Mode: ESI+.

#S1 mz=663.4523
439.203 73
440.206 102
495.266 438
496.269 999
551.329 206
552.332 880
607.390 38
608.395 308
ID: Likely Tris(2,4-di-tert-butylphenyl)phosphate, CC(C)(C)c1ccc(OP(=O)(Oc2ccc(C(C)(C)C)cc2C(C)(C)C)Oc2ccc(C(C)(C)C)cc2C(C)(C)C)c(C(C)(C)C)c1 (C42H63O4P, [M+H]+). Retention time: 21.1 min.

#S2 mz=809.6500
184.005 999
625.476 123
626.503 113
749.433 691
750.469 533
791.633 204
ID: Tentative composition C47H90N2O6P+. A better scan would help confirm this. Retention time: 21.2 min.

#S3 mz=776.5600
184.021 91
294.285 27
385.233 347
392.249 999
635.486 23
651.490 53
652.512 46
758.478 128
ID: The ion is C45H79NO7P+. A better scan would help confirm this. (p = 0.97). Retention time: 21.4 min.
Fragment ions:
  651.490 C42H68O3P+

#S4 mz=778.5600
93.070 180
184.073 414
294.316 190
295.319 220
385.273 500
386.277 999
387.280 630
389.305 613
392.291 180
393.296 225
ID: By mass alone: 93.070 C7H9+. No confident formula. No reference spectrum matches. Retention time: 21.4 min.

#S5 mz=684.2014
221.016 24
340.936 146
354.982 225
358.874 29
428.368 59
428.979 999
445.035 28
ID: Likely siloxane background ion. A better scan would help confirm this. (p = 0.93). Retention time: 21.5 min.

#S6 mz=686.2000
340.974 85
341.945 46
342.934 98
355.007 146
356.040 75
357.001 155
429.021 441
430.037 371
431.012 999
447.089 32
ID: Likely siloxane background ion. A better scan would help confirm this. (p = 0.93). Retention time: 21.5 min.

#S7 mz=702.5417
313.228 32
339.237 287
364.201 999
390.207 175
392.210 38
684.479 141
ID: Tentative composition C39H77NO7P+. A better scan would help confirm this. (p = 0.82). Retention time: 21.7 min.

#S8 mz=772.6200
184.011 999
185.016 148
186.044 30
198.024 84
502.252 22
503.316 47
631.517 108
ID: Tentative composition C44H87NO7P+. A better scan would help confirm this. Some main peaks are unassigned, so the spectrum may be mixed. Retention time: 21.7 min.

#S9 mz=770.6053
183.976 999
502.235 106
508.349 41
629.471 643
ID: Tentative composition C44H85NO7P+. Class: Glycerophospholipids. A better scan would help confirm this. (p = 0.81). Retention time: 21.8 min.

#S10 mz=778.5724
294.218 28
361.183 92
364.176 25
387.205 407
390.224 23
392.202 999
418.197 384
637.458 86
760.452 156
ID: The ion is C45H81NO7P+. A better scan would help confirm this. Retention time: 21.8 min.

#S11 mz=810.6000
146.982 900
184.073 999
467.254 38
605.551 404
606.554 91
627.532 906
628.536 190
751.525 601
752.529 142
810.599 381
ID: Tentative composition C44H86NNaO8P+. A better scan would help confirm this. (p = 0.89). Retention time: 21.9 min.
Fragment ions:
  146.982 C2H5NaO4P+
  605.551 C39H73O4+
  751.525 C41H77NaO8P+ (loss of C3H9N)
  810.599 C44H86NNaO8P+ (precursor)

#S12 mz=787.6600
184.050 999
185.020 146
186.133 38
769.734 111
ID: A weak lead: SM 40:2;O2, C45H89N2O6P, [M+H]+. What was isolated is the M+2 isotope of that ion. (p = 0.68). Retention time: 21.9 min.

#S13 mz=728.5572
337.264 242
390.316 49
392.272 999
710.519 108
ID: The ion is C41H79NO7P+. Class: Glycerophospholipids. A better scan would help confirm this. (p = 0.92). Retention time: 22.0 min.
Fragment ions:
  390.316 C28H40N+

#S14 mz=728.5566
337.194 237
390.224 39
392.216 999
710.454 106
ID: The ion is C41H79NO7P+. A better scan would help confirm this. Retention time: 22.2 min.

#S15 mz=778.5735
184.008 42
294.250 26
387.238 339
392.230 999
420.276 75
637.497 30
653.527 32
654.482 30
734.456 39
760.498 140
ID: The ion is C45H81NO7P+. A better scan would help confirm this. Retention time: 22.3 min.

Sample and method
Source: Homo sapiens
Mass spectrometer: LTQ Velos ETD
Method: LC-MS/MS lipidomics, positive mode
Clinical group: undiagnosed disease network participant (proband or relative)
Material: blood plasma
Dataset: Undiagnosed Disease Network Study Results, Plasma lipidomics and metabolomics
